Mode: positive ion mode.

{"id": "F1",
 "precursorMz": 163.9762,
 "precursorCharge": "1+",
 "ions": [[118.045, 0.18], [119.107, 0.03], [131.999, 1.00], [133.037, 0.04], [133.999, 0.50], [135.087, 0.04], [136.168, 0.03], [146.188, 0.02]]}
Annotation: Likely inorganic or metal-containing ion. A better scan would help confirm this. Observed at 1141 s.

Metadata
Sample origin: Homo sapiens
Instrument: LTQ Orbitrap Velos (Thermo Scientific)
Material: maternal plasma
Title: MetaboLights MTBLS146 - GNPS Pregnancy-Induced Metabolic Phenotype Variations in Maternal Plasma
Keywords: Homo sapiens
MassIVE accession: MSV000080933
